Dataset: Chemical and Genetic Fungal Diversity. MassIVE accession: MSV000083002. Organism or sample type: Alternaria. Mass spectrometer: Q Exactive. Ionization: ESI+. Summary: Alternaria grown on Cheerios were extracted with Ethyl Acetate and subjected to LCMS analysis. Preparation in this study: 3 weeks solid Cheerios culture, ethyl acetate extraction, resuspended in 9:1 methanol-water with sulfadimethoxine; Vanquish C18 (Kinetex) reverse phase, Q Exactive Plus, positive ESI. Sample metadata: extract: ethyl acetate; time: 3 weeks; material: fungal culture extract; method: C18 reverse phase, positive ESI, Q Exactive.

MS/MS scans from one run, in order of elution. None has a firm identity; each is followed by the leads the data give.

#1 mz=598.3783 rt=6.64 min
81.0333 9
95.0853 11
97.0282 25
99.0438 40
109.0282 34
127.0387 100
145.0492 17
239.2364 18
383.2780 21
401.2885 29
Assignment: Tentatively alpha,alpha'-Trehalose 6-palmitate, CCCCCCCCCCCCCCCC(=O)OCC1OC(OC2OC(CO)C(O)C(O)C2O)C(O)C(O)C1O or a related isomer (C28H52O12, [M+NH4]+). Confidence 0.50.

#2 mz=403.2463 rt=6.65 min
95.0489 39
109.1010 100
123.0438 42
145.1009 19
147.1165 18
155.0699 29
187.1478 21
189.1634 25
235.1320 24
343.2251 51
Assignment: Losses from the precursor: C2H4O2 to 343.2251. C24H35O5+; most likely C24H34O5 as [M+H]+. No structure assigned. Likely class: Prenol lipids. Confidence 0.80.

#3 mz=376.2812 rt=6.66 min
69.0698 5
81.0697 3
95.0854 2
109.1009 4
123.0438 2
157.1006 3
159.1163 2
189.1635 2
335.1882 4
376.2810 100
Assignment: Small ions: 157.1006 C12H13+, 109.1009 C8H13+, 69.0698 C5H9+. No confident formula. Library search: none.

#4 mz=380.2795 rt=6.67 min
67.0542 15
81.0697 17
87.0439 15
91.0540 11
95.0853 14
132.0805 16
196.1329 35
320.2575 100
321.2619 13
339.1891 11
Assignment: Losses from the precursor: C2H4O2 to 320.2575. C22H38NO4+; most likely C22H37NO4 as [M+H]+. No structure assigned. Confidence 0.77.
Candidates for C22H37NO4 [M+H]+, with the chance of each: CCCCCC=CC=CC(=O)CCCCCCCC(=O)NCCOC(C)=O (in silico): 0.13 | none of these: 0.87

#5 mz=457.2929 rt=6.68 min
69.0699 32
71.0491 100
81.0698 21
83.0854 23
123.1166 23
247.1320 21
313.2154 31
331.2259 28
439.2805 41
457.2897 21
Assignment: Ion formula probably C28H41O5+. Confidence 0.78.

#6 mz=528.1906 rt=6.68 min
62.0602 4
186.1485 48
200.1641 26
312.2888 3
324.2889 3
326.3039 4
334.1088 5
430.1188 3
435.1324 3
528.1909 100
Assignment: Ion formula probably C29H24FN7NaO+. A better scan would help confirm this.

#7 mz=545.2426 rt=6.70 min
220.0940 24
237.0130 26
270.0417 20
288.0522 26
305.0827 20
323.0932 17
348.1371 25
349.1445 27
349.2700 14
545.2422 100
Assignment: No confident formula. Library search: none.

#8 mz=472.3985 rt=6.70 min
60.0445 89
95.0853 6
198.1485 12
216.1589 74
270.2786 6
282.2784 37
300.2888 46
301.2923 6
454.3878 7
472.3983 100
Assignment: A weak lead: Cer 27:1;O4, C27H53NO5, [M+H]+. Confidence 0.68.

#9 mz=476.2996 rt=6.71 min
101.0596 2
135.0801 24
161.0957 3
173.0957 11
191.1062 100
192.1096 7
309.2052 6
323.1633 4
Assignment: [M+NH4]+ of C27H38O6, probably CCCCOCCOCC(O)COc1ccc(C(C)(C)c2ccc(OCC3CO3)cc2)cc1. Likely class: Benzene and substituted derivatives. Confidence 0.78.
Candidates for C27H38O6 [M+NH4]+, with the chance of each: CCCCOCCOCC(O)COc1ccc(C(C)(C)c2ccc(OCC3CO3)cc2)cc1: 0.78 | none of these: 0.22

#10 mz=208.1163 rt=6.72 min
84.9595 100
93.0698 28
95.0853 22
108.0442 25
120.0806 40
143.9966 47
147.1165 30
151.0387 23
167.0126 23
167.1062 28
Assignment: Small ions: 147.1165 C11H15+, 120.0806 C8H10N+, 93.0698 C7H9+. Commonly read as 120.0806 (phenylalanine immonium), though other structures fit. No confident formula. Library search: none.

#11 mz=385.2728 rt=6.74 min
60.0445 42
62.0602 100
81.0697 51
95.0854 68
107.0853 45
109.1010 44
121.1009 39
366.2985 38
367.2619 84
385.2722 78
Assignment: Losses from the precursor: H2O to 367.2619. The ion is C25H37O3+. Confidence 1.00.

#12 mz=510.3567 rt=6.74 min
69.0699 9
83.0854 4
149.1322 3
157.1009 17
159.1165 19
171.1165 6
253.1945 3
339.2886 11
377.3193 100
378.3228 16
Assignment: Ion formula probably C32H48NO4+. Confidence 0.88.

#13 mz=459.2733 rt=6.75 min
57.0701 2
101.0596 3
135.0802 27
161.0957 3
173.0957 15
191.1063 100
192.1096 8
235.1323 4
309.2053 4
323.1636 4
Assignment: [M+H]+ of C27H38O6, probably CCCCOCCOCC(O)COc1ccc(C(C)(C)c2ccc(OCC3CO3)cc2)cc1. Likely class: Benzene and substituted derivatives. Confidence 0.71.
Candidates for C27H38O6 [M+H]+, with the chance of each: CCCCOCCOCC(O)COc1ccc(C(C)(C)c2ccc(OCC3CO3)cc2)cc1: 0.71 | none of these: 0.29

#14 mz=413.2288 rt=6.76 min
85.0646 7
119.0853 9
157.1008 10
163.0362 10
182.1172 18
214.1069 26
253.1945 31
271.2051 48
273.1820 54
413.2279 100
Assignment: C23H34NaO5+; most likely C23H34O5 as [M+Na]+. No structure assigned. Confidence 0.77.

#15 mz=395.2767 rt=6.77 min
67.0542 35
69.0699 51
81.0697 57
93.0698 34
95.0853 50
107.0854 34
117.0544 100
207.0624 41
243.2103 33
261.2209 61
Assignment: C23H39O5+; most likely C23H38O5 as [M+H]+. No structure assigned. Likely class: Glycerolipids. Confidence 0.93.

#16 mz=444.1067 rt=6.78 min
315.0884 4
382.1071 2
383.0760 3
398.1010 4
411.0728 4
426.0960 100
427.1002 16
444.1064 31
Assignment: Losses from the precursor: H2O to 426.0960. C25H18NO7+; most likely C25H17NO7 as [M+H]+. No structure assigned. Confidence 0.74.
Candidates for C25H17NO7 [M+H]+, with the chance of each: COc1ccc2c3c(n(-c4ccc(O)c(C(=O)O)c4)c(=O)c2c1OC)-c1ccccc1C3=O: 0.35 | none of these: 0.65

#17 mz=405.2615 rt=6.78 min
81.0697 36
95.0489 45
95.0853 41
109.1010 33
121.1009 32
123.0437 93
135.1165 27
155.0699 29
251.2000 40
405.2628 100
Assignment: C24H37O5+; most likely C24H36O5 as [M+H]+. No structure assigned. Likely class: Prenol lipids. Confidence 0.80.

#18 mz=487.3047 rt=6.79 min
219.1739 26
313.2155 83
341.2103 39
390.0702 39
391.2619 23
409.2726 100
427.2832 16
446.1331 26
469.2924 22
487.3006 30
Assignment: Losses from the precursor: C2H4O2 to 427.2832. C29H43O6+; most likely C29H42O6 as [M+H]+. No structure assigned. Confidence 0.82.

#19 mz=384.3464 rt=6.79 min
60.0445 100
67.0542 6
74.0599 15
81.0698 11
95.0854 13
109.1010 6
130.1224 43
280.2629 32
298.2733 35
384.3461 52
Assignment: A weak lead: Cer 23:1;O2, C23H45NO3, [M+H]+. Confidence 0.53.

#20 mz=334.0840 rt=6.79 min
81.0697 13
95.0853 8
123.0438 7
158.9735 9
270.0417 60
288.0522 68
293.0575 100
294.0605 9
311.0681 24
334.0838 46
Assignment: Small ions: 123.0438 C7H7O2+, 95.0853 C7H11+, 81.0697 C6H9+. No confident formula. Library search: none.

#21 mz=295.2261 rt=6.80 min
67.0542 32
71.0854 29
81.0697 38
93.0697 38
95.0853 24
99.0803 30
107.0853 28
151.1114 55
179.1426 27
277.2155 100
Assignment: Losses from the precursor: H2O to 277.2155. A weak lead: FA 18:3;O, C18H30O3, [M+H]+. Confidence 0.56.

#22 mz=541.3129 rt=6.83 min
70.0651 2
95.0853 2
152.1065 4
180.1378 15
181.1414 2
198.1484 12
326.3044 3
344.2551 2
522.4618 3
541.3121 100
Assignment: Small ions: 152.1065 C9H14NO+, 95.0853 C7H11+, 70.0651 C4H8N+. No confident formula. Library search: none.

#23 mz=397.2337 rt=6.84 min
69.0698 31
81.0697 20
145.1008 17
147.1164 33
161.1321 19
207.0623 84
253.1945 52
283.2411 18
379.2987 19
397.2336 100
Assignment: C23H34NaO4+; most likely C23H34O4 as [M+Na]+. No structure assigned. A better scan would help confirm this. Confidence 0.83.

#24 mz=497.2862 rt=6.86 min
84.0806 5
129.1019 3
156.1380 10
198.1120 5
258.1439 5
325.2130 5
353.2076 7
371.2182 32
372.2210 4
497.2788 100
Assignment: Small ions: 156.1380 C9H18NO+, 129.1019 C6H13N2O+, 84.0806 C5H10N+. Commonly read as 84.0806 (lysine or pipecolate immonium), though other structures fit. No confident formula. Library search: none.

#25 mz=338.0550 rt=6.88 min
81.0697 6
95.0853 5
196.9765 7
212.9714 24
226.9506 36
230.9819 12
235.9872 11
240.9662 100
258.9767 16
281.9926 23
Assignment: Reads as inorganic or metal-containing ion. Confidence 0.80.

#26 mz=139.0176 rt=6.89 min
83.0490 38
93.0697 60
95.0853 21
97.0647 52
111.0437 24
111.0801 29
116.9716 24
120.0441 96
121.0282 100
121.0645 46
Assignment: Reads as calcium adduct ion (CaC4H7N2O+). A better scan would help confirm this. Confidence 0.77.

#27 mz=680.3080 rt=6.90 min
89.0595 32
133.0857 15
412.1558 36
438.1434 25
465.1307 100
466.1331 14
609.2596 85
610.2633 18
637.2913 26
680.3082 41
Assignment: Small ions: 133.0857 C6H13O3+, 89.0595 C4H9O2+. Commonly read as 133.0857 (polyethylene glycol unit), 89.0595 (polyethylene glycol unit), though other structures fit. No confident formula. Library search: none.

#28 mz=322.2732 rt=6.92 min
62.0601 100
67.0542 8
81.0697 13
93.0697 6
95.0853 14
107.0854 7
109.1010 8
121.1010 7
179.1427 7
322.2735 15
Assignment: A weak lead: NAE 18:3, C20H35NO2, [M+H]+. Confidence 0.96.

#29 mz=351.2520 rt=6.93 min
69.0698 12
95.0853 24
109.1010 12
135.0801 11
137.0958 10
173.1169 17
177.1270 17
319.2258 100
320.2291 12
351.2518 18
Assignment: Losses from the precursor: CH4O to 319.2258. C21H35O4+; most likely C21H34O4 as [M+H]+. No structure assigned. Confidence 0.81.

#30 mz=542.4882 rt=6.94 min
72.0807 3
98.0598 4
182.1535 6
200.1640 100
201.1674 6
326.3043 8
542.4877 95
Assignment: Ion formula probably C31H64N3O4+. Confidence 0.58.

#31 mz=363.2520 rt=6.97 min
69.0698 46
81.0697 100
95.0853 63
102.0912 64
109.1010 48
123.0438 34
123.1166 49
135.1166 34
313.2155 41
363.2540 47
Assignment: C22H35O4+; most likely C22H34O4 as [M+H]+. No structure assigned. Confidence 0.87.

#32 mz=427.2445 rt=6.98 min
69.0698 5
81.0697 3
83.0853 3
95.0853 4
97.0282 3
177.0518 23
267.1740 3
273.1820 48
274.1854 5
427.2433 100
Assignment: C24H36NaO5+; most likely C24H36O5 as [M+Na]+. No structure assigned. Confidence 0.88.

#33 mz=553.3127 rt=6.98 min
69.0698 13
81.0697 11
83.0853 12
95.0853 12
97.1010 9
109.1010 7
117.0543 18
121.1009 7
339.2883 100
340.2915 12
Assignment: C26H50O10P+; most likely C26H49O10P as [M+H]+. No structure assigned. Likely class: Glycerophospholipids. Confidence 0.86.

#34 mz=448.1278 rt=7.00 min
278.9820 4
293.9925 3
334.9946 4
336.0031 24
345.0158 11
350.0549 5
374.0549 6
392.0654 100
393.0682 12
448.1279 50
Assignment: Reads as metal adduct ion. Confidence 0.50.
